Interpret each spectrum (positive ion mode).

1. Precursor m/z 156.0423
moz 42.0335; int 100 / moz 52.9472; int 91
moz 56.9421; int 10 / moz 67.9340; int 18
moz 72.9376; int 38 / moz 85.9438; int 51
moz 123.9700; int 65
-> Ion formula probably C3H11NO4P+. Some main peaks are unassigned, so the spectrum may be mixed.

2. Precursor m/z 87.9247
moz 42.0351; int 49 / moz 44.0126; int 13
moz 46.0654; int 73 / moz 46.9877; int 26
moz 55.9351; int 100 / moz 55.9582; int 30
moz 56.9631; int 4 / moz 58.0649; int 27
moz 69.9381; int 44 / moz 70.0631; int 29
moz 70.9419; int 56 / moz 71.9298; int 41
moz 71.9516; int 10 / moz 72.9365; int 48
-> Reads as inorganic or metal-containing ion. A better scan would help confirm this. (p = 0.78).

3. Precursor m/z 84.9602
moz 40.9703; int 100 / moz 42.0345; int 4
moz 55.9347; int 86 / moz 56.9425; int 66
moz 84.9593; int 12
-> Reads as inorganic or metal-containing ion. (p = 0.80).

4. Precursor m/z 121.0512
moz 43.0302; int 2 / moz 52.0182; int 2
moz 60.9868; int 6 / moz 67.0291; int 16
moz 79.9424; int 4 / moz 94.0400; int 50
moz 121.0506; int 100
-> [M+H]+ of C5H4N4, probably Purine, c1ncc2nc[nH]c2n1. Likely class: Diazines. (p = 0.80).
Peak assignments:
  m/z 52.0182 C3H2N+ (C2H3N3 lost)
  m/z 67.0291 C3H3N2+ (C2H2N2 lost)
  m/z 94.0400 C4H4N3+ (HCN lost)
  m/z 121.0506 C5H5N4+ precursor
Candidates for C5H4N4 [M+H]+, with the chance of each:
  Purine, c1ncc2nc[nH]c2n1 (0.80)
  4-aminopyrimidine-5-carbonitrile, N#Cc1cncnc1N (0.04)
  1H-pyrrolo[2,3-d]imidazol-5-imine, N=C1C=c2[nH]cnc2=N1 (0.03)
  other (0.13)

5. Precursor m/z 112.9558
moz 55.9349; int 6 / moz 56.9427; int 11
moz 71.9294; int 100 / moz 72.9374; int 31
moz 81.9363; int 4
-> Reads as inorganic or metal-containing ion. (p = 0.80).

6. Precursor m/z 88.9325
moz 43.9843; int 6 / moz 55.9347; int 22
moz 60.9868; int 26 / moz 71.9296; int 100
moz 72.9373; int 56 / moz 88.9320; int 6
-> Reads as inorganic or metal-containing ion. (p = 0.80).

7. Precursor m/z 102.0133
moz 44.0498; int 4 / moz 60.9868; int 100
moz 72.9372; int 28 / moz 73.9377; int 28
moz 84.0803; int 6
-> Reads as inorganic or metal-containing ion. (p = 0.80).

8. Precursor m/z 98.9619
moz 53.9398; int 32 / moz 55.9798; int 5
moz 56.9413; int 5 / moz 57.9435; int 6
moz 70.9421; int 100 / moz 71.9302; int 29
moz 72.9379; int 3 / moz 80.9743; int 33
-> Reads as inorganic or metal-containing ion. (p = 0.80).

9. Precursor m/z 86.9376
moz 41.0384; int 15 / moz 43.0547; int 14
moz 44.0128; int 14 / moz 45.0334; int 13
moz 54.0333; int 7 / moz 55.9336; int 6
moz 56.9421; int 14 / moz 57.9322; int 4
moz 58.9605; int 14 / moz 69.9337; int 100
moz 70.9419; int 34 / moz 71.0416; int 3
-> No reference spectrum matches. Formula: undetermined.

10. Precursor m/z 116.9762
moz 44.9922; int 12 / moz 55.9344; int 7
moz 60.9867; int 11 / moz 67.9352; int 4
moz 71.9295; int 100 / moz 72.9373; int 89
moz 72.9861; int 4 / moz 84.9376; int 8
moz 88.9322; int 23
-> Reads as inorganic or metal-containing ion. (p = 0.80).

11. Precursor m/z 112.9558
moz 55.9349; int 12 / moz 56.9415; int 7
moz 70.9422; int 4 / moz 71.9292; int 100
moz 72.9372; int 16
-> Reads as inorganic or metal-containing ion. (p = 0.80).

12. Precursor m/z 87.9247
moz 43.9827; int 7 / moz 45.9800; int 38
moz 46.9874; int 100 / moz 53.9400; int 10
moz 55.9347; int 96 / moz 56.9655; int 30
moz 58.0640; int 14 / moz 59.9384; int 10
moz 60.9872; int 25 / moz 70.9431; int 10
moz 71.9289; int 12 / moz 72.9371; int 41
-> Reads as inorganic or metal-containing ion. (p = 0.80).

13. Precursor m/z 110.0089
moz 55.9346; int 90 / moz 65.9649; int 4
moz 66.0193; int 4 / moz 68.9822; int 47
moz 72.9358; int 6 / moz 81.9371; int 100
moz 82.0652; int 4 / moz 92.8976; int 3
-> Reads as inorganic or metal-containing ion. (p = 0.80).

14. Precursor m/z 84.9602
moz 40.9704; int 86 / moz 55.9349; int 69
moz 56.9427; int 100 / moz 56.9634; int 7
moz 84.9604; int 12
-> Reads as inorganic or metal-containing ion. (p = 0.80).

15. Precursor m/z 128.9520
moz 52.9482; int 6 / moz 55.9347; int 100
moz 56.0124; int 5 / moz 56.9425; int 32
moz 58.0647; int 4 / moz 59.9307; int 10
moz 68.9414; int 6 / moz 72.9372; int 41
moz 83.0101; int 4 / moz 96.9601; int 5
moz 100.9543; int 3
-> Reads as inorganic or metal-containing ion. (p = 0.80).

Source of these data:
Organism: Homo sapiens
Instrument: 6545 Q-TOF LC/MS
Sample: dose: 05 uL injection
Dataset: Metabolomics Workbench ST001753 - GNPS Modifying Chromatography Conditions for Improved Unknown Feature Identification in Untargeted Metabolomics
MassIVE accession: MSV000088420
